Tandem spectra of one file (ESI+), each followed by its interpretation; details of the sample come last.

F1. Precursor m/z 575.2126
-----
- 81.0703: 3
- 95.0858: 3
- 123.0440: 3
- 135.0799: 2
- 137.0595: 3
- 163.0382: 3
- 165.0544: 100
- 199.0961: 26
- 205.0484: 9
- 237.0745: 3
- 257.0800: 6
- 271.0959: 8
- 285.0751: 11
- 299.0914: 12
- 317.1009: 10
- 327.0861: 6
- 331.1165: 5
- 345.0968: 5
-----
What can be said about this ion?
Candidate ion formulas, none certain: C29H35O12+, score 0.67. Assuming C29H35O12+: fragment formulas: 345.0968 C18H17O7+, 331.1165 C18H19O6+, 327.0861 C18H15O6+, 317.1009 C17H17O6+, 299.0914 C17H15O5+, 285.0751 C16H13O5+, 271.0959 C16H15O4+, 257.0800 C15H13O4+, 205.0484 C11H9O4+, 199.0961 C10H15O4+, 165.0544 C9H9O3+. Retention 7.2 min.

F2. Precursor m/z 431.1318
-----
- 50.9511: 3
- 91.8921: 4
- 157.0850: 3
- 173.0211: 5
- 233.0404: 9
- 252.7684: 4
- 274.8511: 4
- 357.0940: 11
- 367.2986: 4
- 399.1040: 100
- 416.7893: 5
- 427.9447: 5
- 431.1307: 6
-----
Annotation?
Ion formula probably C22H23O9+. Possibly formed in the source. Retention 6.7 min.

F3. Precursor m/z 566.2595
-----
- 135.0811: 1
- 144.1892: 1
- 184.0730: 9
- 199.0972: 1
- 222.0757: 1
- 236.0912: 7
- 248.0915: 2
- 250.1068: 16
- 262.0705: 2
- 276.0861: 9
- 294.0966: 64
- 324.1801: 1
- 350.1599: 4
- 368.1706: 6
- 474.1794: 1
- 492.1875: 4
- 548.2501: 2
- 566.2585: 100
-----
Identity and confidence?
Ion formula probably C28H40NO11+. A better scan would help confirm this. Retention 5.8 min.
Assigned peaks: 566.2585: C28H40NO11+ (precursor); 492.1875: C24H30NO10+ (loss of C4H10O); 368.1706: C18H26NO7+ (loss of C10H14O4); 350.1599: C18H24NO6+; 294.0966: C14H16NO6+; 276.0861: C14H14NO5+; 250.1068: C13H16NO4+; 236.0912: C12H14NO4+; 184.0730: C9H12O4+•

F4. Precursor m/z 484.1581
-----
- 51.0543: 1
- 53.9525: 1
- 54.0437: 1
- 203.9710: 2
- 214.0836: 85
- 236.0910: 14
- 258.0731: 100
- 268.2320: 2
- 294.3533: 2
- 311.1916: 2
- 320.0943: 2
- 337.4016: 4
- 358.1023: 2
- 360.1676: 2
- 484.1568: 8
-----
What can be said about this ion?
Ion C23H27NNaO9+, likely [M+Na]+ of C23H27NO9; structure open. This ion alone may not settle the call. Retention 6.2 min.
Assigned peaks: 484.1568: C23H27NNaO9+ (precursor); 258.0731: C12H13NNaO4+; 236.0910: C12H14NO4+; 214.0836: C11H13NNaO2+

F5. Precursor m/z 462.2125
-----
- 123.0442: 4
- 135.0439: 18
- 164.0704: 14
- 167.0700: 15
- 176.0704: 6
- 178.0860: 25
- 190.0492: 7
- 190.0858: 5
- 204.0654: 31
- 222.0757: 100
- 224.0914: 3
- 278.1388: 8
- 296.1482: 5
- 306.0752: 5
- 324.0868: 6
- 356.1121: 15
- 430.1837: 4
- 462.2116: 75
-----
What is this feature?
Candidate ion formulas, none certain: C24H32NO8+, score 0.65. Assuming C24H32NO8+: main product ions: 296.1482 C15H22NO5+, 278.1388 C15H20NO4+, 222.0757 C11H12NO4+, 204.0654 C11H10NO3+, 190.0858 C11H12NO2+, 190.0492 C10H8NO3+, 178.0860 C10H12NO2+, 176.0704 C10H10NO2+, 167.0700 C9H11O3+, 164.0704 C9H10NO2+, 135.0439 C8H7O2+, 123.0442 C7H7O2+. Retention 7.2 min.

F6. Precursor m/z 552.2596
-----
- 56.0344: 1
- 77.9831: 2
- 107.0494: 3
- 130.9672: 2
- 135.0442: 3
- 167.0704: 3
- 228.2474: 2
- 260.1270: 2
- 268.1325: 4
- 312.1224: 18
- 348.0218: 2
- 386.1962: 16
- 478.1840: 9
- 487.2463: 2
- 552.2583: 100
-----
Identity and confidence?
Small ions: 167.0704 C9H11O3+, 107.0494 C7H7O+. Candidate ion formulas, none certain: C31H38NO8+, score 0.43. Retention 6.2 min.

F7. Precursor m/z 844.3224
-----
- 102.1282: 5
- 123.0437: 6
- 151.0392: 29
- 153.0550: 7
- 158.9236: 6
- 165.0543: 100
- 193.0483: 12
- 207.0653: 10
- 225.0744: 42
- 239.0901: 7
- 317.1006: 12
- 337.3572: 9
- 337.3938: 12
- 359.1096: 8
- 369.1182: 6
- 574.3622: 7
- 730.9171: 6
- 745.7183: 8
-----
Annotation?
Small ions: 153.0550 C8H9O3+, 123.0437 C7H7O2+. Retention 5.8 min.

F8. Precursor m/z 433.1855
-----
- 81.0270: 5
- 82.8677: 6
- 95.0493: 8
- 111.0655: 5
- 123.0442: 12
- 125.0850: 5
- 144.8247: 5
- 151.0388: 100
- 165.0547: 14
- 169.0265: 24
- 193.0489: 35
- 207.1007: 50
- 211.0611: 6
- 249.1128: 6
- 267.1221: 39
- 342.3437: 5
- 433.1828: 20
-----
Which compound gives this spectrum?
Ion formula probably C23H29O8+. Retention 6.9 min.
Assigned peaks: 433.1828: C23H29O8+ (precursor); 267.1221: C14H19O5+ (loss of C9H10O3); 207.1007: C12H15O3+; 193.0489: C10H9O4+; 165.0547: C9H9O3+; 151.0388: C8H7O3+; 123.0442: C7H7O2+; 95.0493: C6H7O+

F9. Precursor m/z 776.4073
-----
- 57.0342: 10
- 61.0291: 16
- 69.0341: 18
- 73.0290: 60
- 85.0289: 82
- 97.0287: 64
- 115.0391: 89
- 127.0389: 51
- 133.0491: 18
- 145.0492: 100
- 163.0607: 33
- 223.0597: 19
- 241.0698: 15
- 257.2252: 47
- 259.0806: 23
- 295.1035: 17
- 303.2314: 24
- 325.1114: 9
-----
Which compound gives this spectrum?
Small ions: 127.0389 C6H7O3+, 115.0391 C5H7O3+, 97.0287 C5H5O2+, 85.0289 C4H5O2+. Retention 6.4 min.

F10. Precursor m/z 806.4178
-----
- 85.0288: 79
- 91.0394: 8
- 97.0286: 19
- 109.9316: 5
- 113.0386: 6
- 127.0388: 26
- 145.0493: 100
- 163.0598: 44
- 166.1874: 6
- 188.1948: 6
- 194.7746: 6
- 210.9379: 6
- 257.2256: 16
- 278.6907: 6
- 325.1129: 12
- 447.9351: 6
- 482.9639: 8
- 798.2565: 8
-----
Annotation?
Small ions: 163.0598 C6H11O5+, 145.0493 C6H9O4+, 127.0388 C6H7O3+, 113.0386 C9H5+, 97.0286 C5H5O2+, 91.0394 C3H7O3+, 85.0288 C4H5O2+. Often a marker: 163.0598 (hexose oxonium); isomers are possible. Retention 6.2 min.

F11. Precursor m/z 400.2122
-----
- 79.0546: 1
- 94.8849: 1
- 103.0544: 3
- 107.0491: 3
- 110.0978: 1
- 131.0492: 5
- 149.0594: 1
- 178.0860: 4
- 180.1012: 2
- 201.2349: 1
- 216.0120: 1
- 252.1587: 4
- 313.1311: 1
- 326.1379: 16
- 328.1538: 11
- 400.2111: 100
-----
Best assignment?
Candidate ion formulas, none certain: C23H30NO5+, score 0.74. The first would be C23H29NO5 as [M+H]+. Assuming C23H30NO5+: fragment formulas: 328.1538 C19H22NO4+, 326.1379 C19H20NO4+, 252.1587 C14H22NO3+, 180.1012 C10H14NO2+, 178.0860 C10H12NO2+, 149.0594 C9H9O2+, 131.0492 C9H7O+, 107.0491 C7H7O+, 103.0544 C8H7+. Retention 6.4 min.

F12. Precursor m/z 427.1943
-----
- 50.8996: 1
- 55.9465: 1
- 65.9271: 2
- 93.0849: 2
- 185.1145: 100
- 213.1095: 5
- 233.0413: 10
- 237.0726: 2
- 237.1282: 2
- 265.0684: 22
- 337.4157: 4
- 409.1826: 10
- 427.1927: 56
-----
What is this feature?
Candidate ion formulas, none certain: C19H32NaO9+, score 0.68. The first would be C19H32O9 as [M+Na]+. Assuming C19H32NaO9+: main product ions: 409.1826 C19H30NaO8+, 265.0684 C11H14NaO6+, 213.1095 C9H18NaO4+, 185.1145 C8H18NaO3+. Retention 6.2 min.

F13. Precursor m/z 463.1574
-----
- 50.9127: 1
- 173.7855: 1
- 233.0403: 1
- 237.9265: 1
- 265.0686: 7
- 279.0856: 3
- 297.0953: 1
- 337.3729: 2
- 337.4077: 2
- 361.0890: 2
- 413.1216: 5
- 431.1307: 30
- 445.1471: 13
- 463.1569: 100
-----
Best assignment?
Ion formula probably C21H28NaO10+. A better scan would help confirm this. Retention 6.0 min.
Assigned peaks: 463.1569: C21H28NaO10+ (precursor); 445.1471: C21H26NaO9+ (loss of H2O); 431.1307: C20H24NaO9+ (loss of CH4O); 361.0890: C16H18NaO8+ (loss of C5H10O2); 297.0953: C14H17O7+ (loss of C7H11NaO3); 279.0856: C14H15O6+ (loss of C7H13NaO4); 265.0686: C11H14NaO6+ (loss of C10H14O4)

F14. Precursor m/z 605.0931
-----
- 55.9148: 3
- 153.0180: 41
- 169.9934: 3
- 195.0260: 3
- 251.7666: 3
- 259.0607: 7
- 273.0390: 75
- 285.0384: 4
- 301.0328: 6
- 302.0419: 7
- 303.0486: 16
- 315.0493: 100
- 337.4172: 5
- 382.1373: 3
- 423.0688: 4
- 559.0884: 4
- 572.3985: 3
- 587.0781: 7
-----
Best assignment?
Candidate ion formulas, none certain: C30H21O14+, score 0.74; C25H26NaO14S+, score 0.20. Assuming C30H21O14+: fragments: 315.0493 C16H11O7+, 303.0486 C15H11O7+, 301.0328 C15H9O7+, 273.0390 C14H9O6+, 259.0607 C14H11O5+, 153.0180 C7H5O4+. Retention 6.3 min.

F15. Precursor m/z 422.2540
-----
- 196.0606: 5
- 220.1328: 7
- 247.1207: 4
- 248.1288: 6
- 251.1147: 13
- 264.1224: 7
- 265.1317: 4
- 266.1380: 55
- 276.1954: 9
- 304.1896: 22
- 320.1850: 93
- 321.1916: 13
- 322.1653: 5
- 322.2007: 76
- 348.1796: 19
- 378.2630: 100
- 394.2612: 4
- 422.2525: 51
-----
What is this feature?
Ion formula probably C23H36NO6+. Retention 6.4 min.
Assigned peaks: 422.2525: C23H36NO6+ (precursor); 378.2630: C22H36NO4+ (loss of CO2); 348.1796: C19H26NO5+ (loss of C4H10O); 322.2007: C18H28NO4+ (loss of C5H8O2); 322.1653: C17H24NO5+ (loss of C6H12O); 320.1850: C18H26NO4+ (loss of C5H10O2); 304.1896: C18H26NO3+ (loss of C5H10O3); 276.1954: C17H26NO2+ (loss of C6H10O4); 266.1380: C14H20NO4+ (loss of C9H16O2); 264.1224: C14H18NO4+ (loss of C9H18O2); 251.1147: C13H17NO4+•; 220.1328: C13H18NO2+; 196.0606: C9H10NO4+

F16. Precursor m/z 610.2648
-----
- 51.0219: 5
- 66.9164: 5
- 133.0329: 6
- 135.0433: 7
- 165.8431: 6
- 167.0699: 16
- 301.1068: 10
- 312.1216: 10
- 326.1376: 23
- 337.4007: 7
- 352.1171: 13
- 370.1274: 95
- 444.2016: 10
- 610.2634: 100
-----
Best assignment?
Candidate ion formulas, none certain: C33H40NO10+, score 0.47. Retention 6.3 min.

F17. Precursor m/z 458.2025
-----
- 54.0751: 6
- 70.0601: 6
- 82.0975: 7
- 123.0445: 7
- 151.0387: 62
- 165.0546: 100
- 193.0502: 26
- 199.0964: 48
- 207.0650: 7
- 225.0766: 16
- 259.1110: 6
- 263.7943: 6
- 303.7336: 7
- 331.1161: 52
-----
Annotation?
No confident match or formula. Retention 6.8 min.

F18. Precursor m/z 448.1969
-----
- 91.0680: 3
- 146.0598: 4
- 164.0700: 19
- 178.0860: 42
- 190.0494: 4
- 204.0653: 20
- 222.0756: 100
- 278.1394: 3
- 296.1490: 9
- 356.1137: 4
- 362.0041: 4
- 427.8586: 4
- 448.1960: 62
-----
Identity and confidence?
Candidate ion formulas, none certain: C23H30NO8+, score 0.75. Assuming C23H30NO8+: assigned ions: 296.1490 C15H22NO5+, 222.0756 C11H12NO4+, 204.0653 C11H10NO3+, 178.0860 C10H12NO2+, 164.0700 C9H10NO2+. Retention 6.3 min.

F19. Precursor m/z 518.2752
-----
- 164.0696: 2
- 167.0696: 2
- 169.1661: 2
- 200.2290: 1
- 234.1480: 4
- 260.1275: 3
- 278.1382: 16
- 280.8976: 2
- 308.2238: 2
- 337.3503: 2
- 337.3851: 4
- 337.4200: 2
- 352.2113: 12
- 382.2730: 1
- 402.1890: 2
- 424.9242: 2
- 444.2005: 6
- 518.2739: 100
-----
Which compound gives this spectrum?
Ion formula probably C28H40NO8+. Retention 5.9 min.
Structure candidates for C28H39NO8 [M+H]+, most likely first: CCCCOCCN(CCOc1ccc(CC(OCC)C(=O)O)cc1)C(=O)Oc1cc(C)ccc1OC 0.39; not listed 0.61
Assigned peaks: 518.2739: C28H40NO8+ (precursor); 444.2005: C24H30NO7+ (loss of C4H10O); 402.1890: C22H28NO6+ (loss of C6H12O2); 382.2730: C25H36NO2+ (loss of C3H4O6); 352.2113: C19H30NO5+ (loss of C9H10O3); 278.1382: C15H20NO4+; 260.1275: C15H18NO3+; 234.1480: C14H20NO2+; 167.0696: C9H11O3+; 164.0696: C9H10NO2+

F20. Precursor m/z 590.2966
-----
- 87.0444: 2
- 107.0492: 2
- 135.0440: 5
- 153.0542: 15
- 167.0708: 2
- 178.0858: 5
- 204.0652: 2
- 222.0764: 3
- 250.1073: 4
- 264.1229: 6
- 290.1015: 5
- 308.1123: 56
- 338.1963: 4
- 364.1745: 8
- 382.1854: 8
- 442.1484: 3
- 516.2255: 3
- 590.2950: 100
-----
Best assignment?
Ion formula probably C31H44NO10+. This ion alone may not settle the call. Retention 6.1 min.
Assigned peaks: 590.2950: C31H44NO10+ (precursor); 382.1854: C19H28NO7+; 364.1745: C19H26NO6+; 338.1963: C18H28NO5+; 308.1123: C15H18NO6+; 290.1015: C15H16NO5+; 264.1229: C14H18NO4+; 250.1073: C13H16NO4+; 222.0764: C11H12NO4+; 178.0858: C10H12NO2+; 153.0542: C8H9O3+; 135.0440: C8H7O2+

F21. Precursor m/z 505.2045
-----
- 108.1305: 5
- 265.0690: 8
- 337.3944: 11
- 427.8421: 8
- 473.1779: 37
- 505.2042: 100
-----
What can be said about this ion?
Ion formula probably C24H34NaO10+. Retention 7.3 min.
Assigned peaks: 505.2042: C24H34NaO10+ (precursor); 473.1779: C23H30NaO9+ (loss of CH4O)

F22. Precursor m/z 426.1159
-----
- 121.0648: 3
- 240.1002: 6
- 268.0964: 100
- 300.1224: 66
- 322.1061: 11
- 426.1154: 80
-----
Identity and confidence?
Unassigned. Retention 6.7 min.

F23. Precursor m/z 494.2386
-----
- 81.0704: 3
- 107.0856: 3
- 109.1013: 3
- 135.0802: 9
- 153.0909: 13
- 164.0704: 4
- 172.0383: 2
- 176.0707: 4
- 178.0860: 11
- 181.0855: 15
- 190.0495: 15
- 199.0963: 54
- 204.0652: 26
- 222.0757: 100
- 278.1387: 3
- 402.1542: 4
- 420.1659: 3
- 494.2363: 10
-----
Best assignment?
Candidate ion formulas, none certain: C25H36NO9+, score 0.90. The first would be C25H32O9 as [M+NH4]+. Assuming C25H36NO9+: fragment formulas: 222.0757 C11H12NO4+, 204.0652 C11H10NO3+, 199.0963 C10H15O4+, 190.0495 C10H8NO3+, 181.0855 C10H13O3+, 178.0860 C10H12NO2+, 164.0704 C9H10NO2+, 153.0909 C9H13O2+, 135.0802 C9H11O+. Retention 7.3 min.

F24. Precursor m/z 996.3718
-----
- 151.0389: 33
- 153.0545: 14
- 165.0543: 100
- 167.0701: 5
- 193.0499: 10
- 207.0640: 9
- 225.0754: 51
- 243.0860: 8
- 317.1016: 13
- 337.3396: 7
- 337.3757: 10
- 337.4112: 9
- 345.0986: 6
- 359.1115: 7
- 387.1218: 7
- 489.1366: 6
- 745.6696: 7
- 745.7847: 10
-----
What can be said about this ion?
Small ions: 153.0545 C8H9O3+. Retention 5.8 min.

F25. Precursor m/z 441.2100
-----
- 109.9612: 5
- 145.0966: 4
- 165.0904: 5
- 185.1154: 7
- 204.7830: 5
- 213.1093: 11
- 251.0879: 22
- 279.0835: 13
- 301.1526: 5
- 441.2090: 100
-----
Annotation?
Ion formula probably C22H33O9+. A better scan would help confirm this. Retention 7.3 min.

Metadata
Sample origin: Olea europaea
MS platform: Orbitrap Fusion
Study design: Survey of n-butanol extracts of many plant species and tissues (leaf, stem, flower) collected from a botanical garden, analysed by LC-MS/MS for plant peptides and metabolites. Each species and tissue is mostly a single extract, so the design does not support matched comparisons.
Setting: botanical garden, adult live plants
Material: stem
Study: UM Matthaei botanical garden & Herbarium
